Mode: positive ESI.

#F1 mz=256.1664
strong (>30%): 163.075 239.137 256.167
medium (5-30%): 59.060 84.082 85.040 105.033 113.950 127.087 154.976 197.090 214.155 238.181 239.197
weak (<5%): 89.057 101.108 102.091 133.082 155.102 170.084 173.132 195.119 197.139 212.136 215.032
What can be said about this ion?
Neutral losses: C2H2O to 214.155. Low-mass fragments fit 127.087 C6H11N2O+, 85.040 C3H5N2O+, 59.060 C2H7N2+. Formula: undetermined. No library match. It comes off at 0.1 min.

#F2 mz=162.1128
strong (>30%): 84.045 [C4H6NO+ (C3H10O2 lost)] 102.092 [C5H12NO+ (C2H4O2 lost)] 116.070 [C5H10NO2+ (C2H6O lost)] 130.049 162.112 [C7H16NO3+ (precursor)]
medium (5-30%): 56.052 58.068 59.075 60.083 85.029 [C4H5O2+ (C3H11NO lost)] 103.039 [C4H7O3+ (C3H9N lost)] 120.965 145.048
weak (<5%): 57.037 88.115 102.054
Identity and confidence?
Ion formula C7H16NO3+; adduct and structure open. A better scan would help confirm this. (p = 0.96). It comes off at 0.4 min.

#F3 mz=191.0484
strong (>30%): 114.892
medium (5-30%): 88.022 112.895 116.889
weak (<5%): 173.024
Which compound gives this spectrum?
Ion formula C6H11N2O3S+; adduct and structure open. A better scan would help confirm this. Much of the strong signal is not assigned to this ion. It comes off at 0.4 min.

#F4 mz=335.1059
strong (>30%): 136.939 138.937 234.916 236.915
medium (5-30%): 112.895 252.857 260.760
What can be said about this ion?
Ion formula probably C16H19N2O4S+. Much of the strong signal is not assigned to this ion. It comes off at 0.4 min.

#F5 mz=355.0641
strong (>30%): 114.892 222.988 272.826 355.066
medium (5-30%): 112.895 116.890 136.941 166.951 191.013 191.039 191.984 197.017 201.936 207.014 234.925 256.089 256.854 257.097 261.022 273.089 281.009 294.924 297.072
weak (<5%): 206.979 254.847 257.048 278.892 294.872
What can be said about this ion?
Reads as inorganic or metal-containing ion. (p = 0.80). It comes off at 0.4 min.

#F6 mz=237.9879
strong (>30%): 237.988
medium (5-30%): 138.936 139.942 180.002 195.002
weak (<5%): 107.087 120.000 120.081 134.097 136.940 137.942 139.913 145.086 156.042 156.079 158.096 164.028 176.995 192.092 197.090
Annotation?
Formula: undetermined. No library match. It comes off at 0.4 min.

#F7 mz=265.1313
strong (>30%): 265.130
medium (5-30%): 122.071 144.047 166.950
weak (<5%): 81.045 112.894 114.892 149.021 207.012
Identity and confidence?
Low-mass fragments fit 81.045 C4H5N2+. Formula: undetermined. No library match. It comes off at 0.4 min.

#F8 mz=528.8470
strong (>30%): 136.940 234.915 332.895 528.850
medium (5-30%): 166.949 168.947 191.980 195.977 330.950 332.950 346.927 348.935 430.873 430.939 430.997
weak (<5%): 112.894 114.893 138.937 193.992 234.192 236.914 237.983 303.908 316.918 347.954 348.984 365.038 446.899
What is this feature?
Reads as inorganic or metal-containing ion. (p = 0.80). It comes off at 0.4 min.

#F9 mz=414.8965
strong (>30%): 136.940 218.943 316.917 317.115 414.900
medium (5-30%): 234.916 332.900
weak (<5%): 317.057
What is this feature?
Reads as inorganic or metal-containing ion. (p = 0.80). It comes off at 0.5 min.

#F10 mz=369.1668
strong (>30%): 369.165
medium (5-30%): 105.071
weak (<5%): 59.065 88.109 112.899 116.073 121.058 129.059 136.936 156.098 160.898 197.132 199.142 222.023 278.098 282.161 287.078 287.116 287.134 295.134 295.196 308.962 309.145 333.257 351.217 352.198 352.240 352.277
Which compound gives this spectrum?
Neutral losses: C2H4O2 to 309.145. Formula: undetermined. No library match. It comes off at 0.5 min.

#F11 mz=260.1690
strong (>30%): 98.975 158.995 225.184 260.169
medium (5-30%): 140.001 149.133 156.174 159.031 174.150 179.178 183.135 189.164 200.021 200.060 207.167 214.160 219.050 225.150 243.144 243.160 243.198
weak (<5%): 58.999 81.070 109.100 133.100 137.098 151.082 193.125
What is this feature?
Low-mass fragments fit 156.174 C10H22N+, 81.070 C6H9+. Formula: undetermined. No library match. It comes off at 0.6 min.

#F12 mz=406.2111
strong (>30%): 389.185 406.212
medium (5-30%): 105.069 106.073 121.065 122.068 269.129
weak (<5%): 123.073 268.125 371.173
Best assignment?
Neutral losses: NH3 to 389.185. Formula candidates: C24H28N3O3+ (78% of fragment height). The first would be C24H27N3O3 as [M+H]+. If C24H28N3O3+: fragment formulas: 389.185 C24H25N2O3+, 269.129 C16H17N2O2+, 121.065 C8H9O+, 105.069 C8H9+. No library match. It comes off at 0.6 min.

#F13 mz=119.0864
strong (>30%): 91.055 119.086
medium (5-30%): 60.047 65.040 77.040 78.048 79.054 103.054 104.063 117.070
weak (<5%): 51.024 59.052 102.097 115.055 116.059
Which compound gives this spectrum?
Neutral losses: C2H4 to 91.055, C3H6 to 77.040. Low-mass fragments fit 117.070 C9H9+, 103.054 C8H7+, 91.055 C7H7+, 79.054 C6H7+. Possible markers: 91.055 (benzyl or tropylium). Formula: undetermined. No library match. It comes off at 0.7 min.

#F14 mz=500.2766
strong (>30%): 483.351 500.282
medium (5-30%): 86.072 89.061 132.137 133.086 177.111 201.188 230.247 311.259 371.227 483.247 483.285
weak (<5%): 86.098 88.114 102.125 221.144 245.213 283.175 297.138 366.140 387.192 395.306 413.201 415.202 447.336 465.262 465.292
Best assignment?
Low-mass fragments fit 133.086 C6H13O3+, 132.137 C7H18NO+. Possible markers: 133.086 (polyethylene glycol unit). Formula: undetermined. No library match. It comes off at 0.8 min.

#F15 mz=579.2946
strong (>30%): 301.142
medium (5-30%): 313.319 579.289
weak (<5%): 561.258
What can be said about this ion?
Ion formula probably C32H44NaO8+. A better scan would help confirm this. (p = 0.86). It comes off at 1.1 min.

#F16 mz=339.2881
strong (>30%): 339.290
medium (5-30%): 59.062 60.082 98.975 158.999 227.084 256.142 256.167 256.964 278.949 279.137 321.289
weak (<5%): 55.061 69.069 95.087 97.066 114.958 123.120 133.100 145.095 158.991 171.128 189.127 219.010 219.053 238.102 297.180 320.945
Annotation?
Low-mass fragments fit 133.100 C10H13+, 69.069 C5H9+. Formula: undetermined. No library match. It comes off at 1.3 min.

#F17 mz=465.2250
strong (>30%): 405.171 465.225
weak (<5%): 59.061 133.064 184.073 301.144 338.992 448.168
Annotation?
Ion formula probably C26H34NaO6+. Another ion of the same compound would help confirm this. It comes off at 1.4 min.

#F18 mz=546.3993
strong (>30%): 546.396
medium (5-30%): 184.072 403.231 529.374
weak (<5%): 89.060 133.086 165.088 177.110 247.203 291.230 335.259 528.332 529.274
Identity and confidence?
Neutral losses: NH3 to 529.374. Low-mass fragments fit 133.086 C6H13O3+. Formula: undetermined. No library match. It comes off at 1.4 min.

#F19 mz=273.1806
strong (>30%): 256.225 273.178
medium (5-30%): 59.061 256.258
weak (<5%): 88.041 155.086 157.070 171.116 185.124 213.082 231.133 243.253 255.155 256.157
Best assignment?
Low-mass fragments fit 59.061 C2H7N2+. Formula: undetermined. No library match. It comes off at 1.5 min.

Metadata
Method: positive mode QTOF lipidomics
Run type: pooled QC
Project: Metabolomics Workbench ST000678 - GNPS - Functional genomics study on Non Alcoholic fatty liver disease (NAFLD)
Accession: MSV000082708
